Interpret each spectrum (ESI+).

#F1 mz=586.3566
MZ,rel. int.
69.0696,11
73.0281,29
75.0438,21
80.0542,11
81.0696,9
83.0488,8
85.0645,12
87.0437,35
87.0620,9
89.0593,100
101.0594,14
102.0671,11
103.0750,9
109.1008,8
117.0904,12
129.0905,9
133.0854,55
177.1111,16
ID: Ion formula probably C30H52NO10+. Retention time: 1740 s.
Peak assignments: 177.1111 C8H17O4+ | 133.0854 C6H13O3+ | 129.0905 C7H13O2+ | 117.0904 C6H13O2+ | 109.1008 C8H13+ | 103.0750 C5H11O2+ | 101.0594 C5H9O2+ | 89.0593 C4H9O2+ | 87.0437 C4H7O2+ | 85.0645 C5H9O+ | 83.0488 C5H7O+ | 81.0696 C6H9+ | 75.0438 C3H7O2+ | 73.0281 C3H5O2+ | 69.0696 C5H9+

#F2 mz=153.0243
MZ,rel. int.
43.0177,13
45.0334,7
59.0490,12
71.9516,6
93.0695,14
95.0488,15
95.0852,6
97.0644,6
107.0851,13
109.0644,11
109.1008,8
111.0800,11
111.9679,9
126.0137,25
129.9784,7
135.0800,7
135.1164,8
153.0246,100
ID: Precursor loses HCN to 126.0137. Retention time: 1745 s.

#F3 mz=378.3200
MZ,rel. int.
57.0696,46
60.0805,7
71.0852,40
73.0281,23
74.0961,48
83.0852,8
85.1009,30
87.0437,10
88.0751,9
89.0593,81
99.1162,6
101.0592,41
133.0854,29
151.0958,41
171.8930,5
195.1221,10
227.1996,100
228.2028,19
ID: Ion formula probably C20H44NO5+. Retention time: 1727 s.
Peak assignments: 195.1221 C8H19O5+ (loss of C12H25N) | 151.0958 C6H15O4+ | 101.0592 C5H9O2+ | 99.1162 C7H15+ | 87.0437 C4H7O2+ | 85.1009 C6H13+ | 83.0852 C6H11+ | 73.0281 C3H5O2+ | 71.0852 C5H11+ | 57.0696 C4H9+

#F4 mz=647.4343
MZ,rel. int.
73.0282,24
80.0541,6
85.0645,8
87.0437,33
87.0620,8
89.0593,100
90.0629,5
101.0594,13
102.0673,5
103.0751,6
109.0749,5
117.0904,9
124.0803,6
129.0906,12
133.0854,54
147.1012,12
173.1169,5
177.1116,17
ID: Ranked ion formulas (unconfirmed): C34H63O11+, score 0.72. Top candidate: [M+H]+ of C34H62O11. If C34H63O11+: fragment formulas: 177.1116 C8H17O4+, 173.1169 C9H17O3+, 147.1012 C7H15O3+, 133.0854 C6H13O3+, 129.0906 C7H13O2+, 117.0904 C6H13O2+, 103.0751 C5H11O2+, 101.0594 C5H9O2+, 89.0593 C4H9O2+, 87.0437 C4H7O2+, 85.0645 C5H9O+, 73.0282 C3H5O2+. Retention time: 1747 s.

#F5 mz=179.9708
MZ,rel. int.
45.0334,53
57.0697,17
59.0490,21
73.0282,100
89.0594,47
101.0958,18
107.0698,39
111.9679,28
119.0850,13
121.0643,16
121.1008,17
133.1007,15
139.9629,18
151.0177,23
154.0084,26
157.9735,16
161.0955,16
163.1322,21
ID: Unassigned. Retention time: 1745 s.

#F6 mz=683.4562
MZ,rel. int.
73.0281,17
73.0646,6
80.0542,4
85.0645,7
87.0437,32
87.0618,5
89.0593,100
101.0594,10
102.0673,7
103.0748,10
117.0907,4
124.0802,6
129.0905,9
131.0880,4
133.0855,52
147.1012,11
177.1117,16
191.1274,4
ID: Low-mass fragments fit 147.1012 C7H15O3+, 133.0855 C6H13O3+, 129.0905 C7H13O2+, 103.0748 C5H11O2+, 101.0594 C5H9O2+, 89.0593 C4H9O2+, 87.0437 C4H7O2+, 85.0645 C5H9O+, 73.0646 C4H9O+, 73.0281 C3H5O2+. Commonly read as 133.0855 (polyethylene glycol unit), 89.0593 (polyethylene glycol unit), though other structures fit. Ranked ion formulas (unconfirmed): C34H67O13+, score 0.10. Retention time: 1737 s.

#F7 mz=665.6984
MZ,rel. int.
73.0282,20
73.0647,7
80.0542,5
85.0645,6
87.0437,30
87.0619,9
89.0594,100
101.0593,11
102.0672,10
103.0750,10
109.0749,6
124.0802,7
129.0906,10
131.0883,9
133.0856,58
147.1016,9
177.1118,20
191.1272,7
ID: Low-mass fragments fit 133.0856 C6H13O3+, 129.0906 C7H13O2+, 103.0750 C5H11O2+, 101.0593 C5H9O2+, 89.0594 C4H9O2+, 87.0437 C4H7O2+, 85.0645 C5H9O+, 73.0647 C4H9O+, 73.0282 C3H5O2+. Commonly read as 133.0856 (polyethylene glycol unit), 89.0594 (polyethylene glycol unit), though other structures fit. Retention time: 1748 s.

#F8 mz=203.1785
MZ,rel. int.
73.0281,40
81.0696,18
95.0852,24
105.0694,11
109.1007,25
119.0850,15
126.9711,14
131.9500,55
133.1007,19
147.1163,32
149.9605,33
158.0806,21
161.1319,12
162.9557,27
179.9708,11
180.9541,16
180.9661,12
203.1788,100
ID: Composition C15H23+; not identified further. Retention time: 1730 s.

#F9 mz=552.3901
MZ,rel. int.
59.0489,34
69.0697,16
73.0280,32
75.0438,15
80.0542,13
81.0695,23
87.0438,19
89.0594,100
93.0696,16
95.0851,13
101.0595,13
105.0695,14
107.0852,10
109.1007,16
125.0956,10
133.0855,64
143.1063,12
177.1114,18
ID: Low-mass fragments fit 143.1063 C8H15O2+, 133.0855 C6H13O3+, 125.0956 C8H13O+, 109.1007 C8H13+, 107.0852 C8H11+, 105.0695 C8H9+, 101.0595 C5H9O2+, 95.0851 C7H11+, 93.0696 C7H9+, 89.0594 C4H9O2+, 87.0438 C4H7O2+, 81.0695 C6H9+, 75.0438 C3H7O2+, 73.0280 C3H5O2+, 69.0697 C5H9+, 59.0489 C3H7O+. Commonly read as 133.0855 (polyethylene glycol unit), 89.0594 (polyethylene glycol unit), though other structures fit. Ranked ion formulas (unconfirmed): C28H58NO7S+, score 0.34. Retention time: 1746 s.

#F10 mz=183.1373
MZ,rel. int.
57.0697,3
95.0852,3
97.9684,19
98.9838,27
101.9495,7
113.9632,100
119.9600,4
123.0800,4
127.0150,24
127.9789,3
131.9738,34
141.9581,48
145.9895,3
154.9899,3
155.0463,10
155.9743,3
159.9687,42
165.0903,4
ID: Likely formula C11H18O2 ([M+H]+, ion C11H19O2+). Some main peaks are unassigned, so the spectrum may be mixed. Retention time: 1748 s.

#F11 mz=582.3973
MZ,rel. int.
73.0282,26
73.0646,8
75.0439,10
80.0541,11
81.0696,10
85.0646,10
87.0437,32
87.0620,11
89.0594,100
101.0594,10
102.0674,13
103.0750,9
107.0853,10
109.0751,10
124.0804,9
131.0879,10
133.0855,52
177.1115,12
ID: Ranked ion formulas (unconfirmed): C32H56NO8+, score 0.53. If C32H56NO8+: main product ions: 107.0853 C8H11+, 103.0750 C5H11O2+, 101.0594 C5H9O2+, 87.0437 C4H7O2+, 85.0646 C5H9O+, 81.0696 C6H9+, 75.0439 C3H7O2+, 73.0646 C4H9O+, 73.0282 C3H5O2+. Retention time: 1746 s.

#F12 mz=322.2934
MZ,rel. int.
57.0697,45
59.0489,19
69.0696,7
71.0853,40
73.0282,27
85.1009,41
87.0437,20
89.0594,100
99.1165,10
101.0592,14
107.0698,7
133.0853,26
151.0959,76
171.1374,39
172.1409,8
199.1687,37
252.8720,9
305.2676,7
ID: [M+NH4]+ of C17H36O4; a weak lead is 2-[2-(2-undecoxyethoxy)ethoxy]ethanol, CCCCCCCCCCCOCCOCCOCCO or something close to it. Retention time: 1740 s.
Peak assignments: 305.2676 C17H37O4+ (loss of NH3) | 171.1374 C10H19O2+ (loss of C7H21NO2) | 151.0959 C6H15O4+ (loss of C11H25N) | 107.0698 C4H11O3+ | 101.0592 C5H9O2+ | 99.1165 C7H15+ | 87.0437 C4H7O2+ | 85.1009 C6H13+ | 73.0282 C3H5O2+ | 71.0853 C5H11+ | 69.0696 C5H9+ | 59.0489 C3H7O+ | 57.0697 C4H9+

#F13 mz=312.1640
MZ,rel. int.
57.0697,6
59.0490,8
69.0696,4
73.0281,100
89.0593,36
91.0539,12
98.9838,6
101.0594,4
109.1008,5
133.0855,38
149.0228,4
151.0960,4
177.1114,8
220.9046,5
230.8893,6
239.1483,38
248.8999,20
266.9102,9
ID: Likely formula C12H22O8 ([M+NH4]+, ion C12H26NO8+). Retention time: 1751 s.
Peak assignments: 239.1483 C10H23O6+ (loss of C2H3NO2) | 177.1114 C8H17O4+ (loss of C4H9NO4) | 151.0960 C6H15O4+ (loss of C6H11NO4) | 149.0228 C8H5O3+ (loss of C4H21NO5) | 133.0855 C6H13O3+ (loss of C6H13NO5) | 109.1008 C8H13+ | 101.0594 C5H9O2+ | 91.0539 C7H7+ | 89.0593 C4H9O2+ | 73.0281 C3H5O2+ | 69.0696 C5H9+ | 59.0490 C3H7O+ | 57.0697 C4H9+
Structure candidates for C12H22O8 [M+NH4]+, most likely first: O=COCCOCCOCCOCCOCCOC=O (in silico), p=0.14 | O=C(O)CCOCCOCCOCCOCCC(=O)O, p=0.07 | not listed, p=0.79

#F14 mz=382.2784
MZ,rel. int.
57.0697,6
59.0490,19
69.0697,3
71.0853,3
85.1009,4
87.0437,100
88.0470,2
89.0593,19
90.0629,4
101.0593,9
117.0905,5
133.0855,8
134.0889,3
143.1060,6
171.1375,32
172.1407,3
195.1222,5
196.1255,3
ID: Likely formula C18H36O7 ([M+NH4]+, ion C18H40NO7+). Retention time: 1736 s.
Peak assignments: 195.1222 C8H19O5+ (loss of C10H21NO2) | 171.1375 C10H19O2+ | 143.1060 C8H15O2+ | 133.0855 C6H13O3+ | 117.0905 C6H13O2+ | 101.0593 C5H9O2+ | 89.0593 C4H9O2+ | 87.0437 C4H7O2+ | 85.1009 C6H13+ | 59.0490 C3H7O+ | 57.0697 C4H9+

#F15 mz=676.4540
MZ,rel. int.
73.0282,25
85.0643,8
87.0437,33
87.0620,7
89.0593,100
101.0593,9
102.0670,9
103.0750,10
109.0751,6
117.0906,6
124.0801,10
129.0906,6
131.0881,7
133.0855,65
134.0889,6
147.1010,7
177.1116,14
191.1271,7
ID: Low-mass fragments fit 147.1010 C7H15O3+, 133.0855 C6H13O3+, 129.0906 C7H13O2+, 117.0906 C6H13O2+, 103.0750 C5H11O2+, 101.0593 C5H9O2+, 89.0593 C4H9O2+, 87.0437 C4H7O2+, 85.0643 C5H9O+, 73.0282 C3H5O2+. Commonly read as 133.0855 (polyethylene glycol unit), 89.0593 (polyethylene glycol unit), though other structures fit. Retention time: 1736 s.

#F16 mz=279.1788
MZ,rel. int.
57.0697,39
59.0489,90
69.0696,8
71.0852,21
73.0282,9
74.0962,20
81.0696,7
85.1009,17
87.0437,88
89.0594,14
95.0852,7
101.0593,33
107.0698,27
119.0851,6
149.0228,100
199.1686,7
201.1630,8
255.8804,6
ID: Composition C13H27O6+; not identified further. Retention time: 1746 s.
Peak assignments: 199.1686 C12H23O2+ (loss of CH4O4) | 119.0851 C9H11+ (loss of C4H16O6) | 107.0698 C4H11O3+ (loss of C9H16O3) | 101.0593 C5H9O2+ (loss of C8H18O4) | 95.0852 C7H11+ (loss of C6H16O6) | 89.0594 C4H9O2+ (loss of C9H18O4) | 87.0437 C4H7O2+ (loss of C9H20O4) | 85.1009 C6H13+ (loss of C7H14O6) | 81.0696 C6H9+ (loss of C7H18O6) | 73.0282 C3H5O2+ | 71.0852 C5H11+ | 69.0696 C5H9+ | 59.0489 C3H7O+ | 57.0697 C4H9+

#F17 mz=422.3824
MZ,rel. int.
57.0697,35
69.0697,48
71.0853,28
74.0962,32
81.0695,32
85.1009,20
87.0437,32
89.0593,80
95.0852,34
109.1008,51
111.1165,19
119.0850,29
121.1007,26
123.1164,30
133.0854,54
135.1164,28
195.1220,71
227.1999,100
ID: Ion formula probably C23H52NO5+. The call may need more than this one scan. Retention time: 1735 s.
Peak assignments: 227.1999 C14H27O2+ (loss of C9H25NO3) | 195.1220 C8H19O5+ | 135.1164 C10H15+ | 123.1164 C9H15+ | 121.1007 C9H13+ | 119.0850 C9H11+ | 111.1165 C8H15+ | 109.1008 C8H13+ | 95.0852 C7H11+ | 87.0437 C4H7O2+ | 85.1009 C6H13+ | 81.0695 C6H9+ | 71.0853 C5H11+ | 69.0697 C5H9+ | 57.0697 C4H9+

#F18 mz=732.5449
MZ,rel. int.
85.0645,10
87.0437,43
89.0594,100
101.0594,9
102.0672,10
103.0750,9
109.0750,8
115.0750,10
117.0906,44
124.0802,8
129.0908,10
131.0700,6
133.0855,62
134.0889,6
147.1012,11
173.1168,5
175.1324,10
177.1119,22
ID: Likely formula C36H74O13 ([M+NH4]+, ion C36H78NO13+). Class: Organooxygen compounds. Retention time: 1747 s.
Peak assignments: 177.1119 C8H17O4+ | 175.1324 C9H19O3+ | 173.1168 C9H17O3+ | 147.1012 C7H15O3+ | 133.0855 C6H13O3+ | 131.0700 C6H11O3+ | 129.0908 C7H13O2+ | 117.0906 C6H13O2+ | 115.0750 C6H11O2+ | 103.0750 C5H11O2+ | 101.0594 C5H9O2+ | 89.0594 C4H9O2+ | 87.0437 C4H7O2+ | 85.0645 C5H9O+

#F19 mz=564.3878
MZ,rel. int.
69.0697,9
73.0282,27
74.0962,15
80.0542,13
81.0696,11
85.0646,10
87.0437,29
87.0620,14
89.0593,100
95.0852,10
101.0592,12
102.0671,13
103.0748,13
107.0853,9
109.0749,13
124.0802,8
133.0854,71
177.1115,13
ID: Ranked ion formulas (unconfirmed): C32H54NO7+, score 0.67. If C32H54NO7+: assigned ions: 107.0853 C8H11+, 103.0748 C5H11O2+, 101.0592 C5H9O2+, 95.0852 C7H11+, 87.0437 C4H7O2+, 85.0646 C5H9O+, 81.0696 C6H9+, 73.0282 C3H5O2+, 69.0697 C5H9+. Retention time: 1739 s.

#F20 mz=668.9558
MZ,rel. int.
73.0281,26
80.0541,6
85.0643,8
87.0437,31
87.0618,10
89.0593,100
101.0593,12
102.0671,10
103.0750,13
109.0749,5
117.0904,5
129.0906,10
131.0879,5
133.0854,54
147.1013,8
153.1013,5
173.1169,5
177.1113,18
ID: Low-mass fragments fit 153.1013 C8H13N2O+, 147.1013 C7H15O3+, 133.0854 C6H13O3+, 129.0906 C7H13O2+, 103.0750 C5H11O2+, 101.0593 C5H9O2+, 89.0593 C4H9O2+, 87.0437 C4H7O2+, 85.0643 C5H9O+, 73.0281 C3H5O2+. Commonly read as 133.0854 (polyethylene glycol unit), 89.0593 (polyethylene glycol unit), though other structures fit. Retention time: 1727 s.

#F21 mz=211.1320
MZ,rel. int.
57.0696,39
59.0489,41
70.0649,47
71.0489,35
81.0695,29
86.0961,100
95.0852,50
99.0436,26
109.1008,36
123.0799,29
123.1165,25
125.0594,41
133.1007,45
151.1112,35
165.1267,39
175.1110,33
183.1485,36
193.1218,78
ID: Precursor loses H2O to 193.1218, 2 H2O to 175.1110, CH2O2 to 165.1267, C2H4O2 to 151.1112. Low-mass fragments fit 165.1267 C11H17O+, 151.1112 C10H15O+, 133.1007 C10H13+, 125.0594 C7H9O2+, 123.1165 C9H15+, 123.0799 C8H11O+, 109.1008 C8H13+, 99.0436 C5H7O2+, 95.0852 C7H11+, 86.0961 C5H12N+, 81.0695 C6H9+, 71.0489 C4H7O+, 59.0489 C3H7O+, 57.0696 C4H9+. Commonly read as 86.0961 (leucine or isoleucine immonium), though other structures fit. Retention time: 1749 s.

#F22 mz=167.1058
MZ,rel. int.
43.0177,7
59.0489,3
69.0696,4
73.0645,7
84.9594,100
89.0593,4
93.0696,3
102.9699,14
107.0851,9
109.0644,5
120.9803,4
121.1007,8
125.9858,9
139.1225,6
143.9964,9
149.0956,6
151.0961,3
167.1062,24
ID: Ion formula probably C10H15O2+. Some main peaks are unassigned, so the spectrum may be mixed. Retention time: 1743 s.

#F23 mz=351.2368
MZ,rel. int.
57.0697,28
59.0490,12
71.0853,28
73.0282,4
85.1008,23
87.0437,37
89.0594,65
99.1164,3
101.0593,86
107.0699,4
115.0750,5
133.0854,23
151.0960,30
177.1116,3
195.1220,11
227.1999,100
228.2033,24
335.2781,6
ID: Likely formula C17H34O7 ([M+H]+, ion C17H35O7+). Retention time: 1747 s.
Peak assignments: 227.1999 C14H27O2+ (loss of C3H8O5) | 195.1220 C8H19O5+ (loss of C9H16O2) | 151.0960 C6H15O4+ | 133.0854 C6H13O3+ | 115.0750 C6H11O2+ | 101.0593 C5H9O2+ | 89.0594 C4H9O2+ | 87.0437 C4H7O2+ | 85.1008 C6H13+ | 71.0853 C5H11+ | 59.0490 C3H7O+ | 57.0697 C4H9+

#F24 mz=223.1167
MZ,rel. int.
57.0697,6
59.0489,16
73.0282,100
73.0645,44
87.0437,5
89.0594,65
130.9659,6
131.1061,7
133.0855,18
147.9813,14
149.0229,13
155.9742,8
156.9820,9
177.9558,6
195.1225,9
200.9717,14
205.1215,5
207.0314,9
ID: [M+H]+ of C9H18O6; best candidate, uncertain: 2-[2-[2-(2-hydroxyethoxy)ethoxy]ethoxy]ethyl formate, O=COCCOCCOCCOCCO. Retention time: 1751 s.
Peak assignments: 195.1225 C8H19O5+ (loss of CO) | 133.0855 C6H13O3+ (loss of C3H6O3) | 131.1061 C7H15O2+ (loss of C2H4O4) | 89.0594 C4H9O2+ (loss of C5H10O4) | 87.0437 C4H7O2+ (loss of C5H12O4) | 73.0645 C4H9O+ (loss of C5H10O5) | 73.0282 C3H5O2+ (loss of C6H14O4) | 59.0489 C3H7O+ (loss of C6H12O5) | 57.0697 C4H9+ (loss of C5H10O6)
Structure candidates for C9H18O6 [M+H]+, most likely first: 2-[2-[2-(2-hydroxyethoxy)ethoxy]ethoxy]ethyl formate, O=COCCOCCOCCOCCO, p=0.50 | not listed, p=0.50

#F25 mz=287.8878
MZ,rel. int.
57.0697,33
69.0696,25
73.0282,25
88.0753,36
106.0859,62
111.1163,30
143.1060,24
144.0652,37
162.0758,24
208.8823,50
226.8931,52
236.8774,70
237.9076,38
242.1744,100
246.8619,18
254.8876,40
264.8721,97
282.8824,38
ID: Low-mass fragments fit 73.0282 C3H5O2+, 69.0696 C5H9+, 57.0697 C4H9+. Retention time: 1749 s.

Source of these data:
Organism: Archangium primigenium
Mass spectrometer: Orbitrap Fusion
Run details: method: Orbitrap Fusion
Title: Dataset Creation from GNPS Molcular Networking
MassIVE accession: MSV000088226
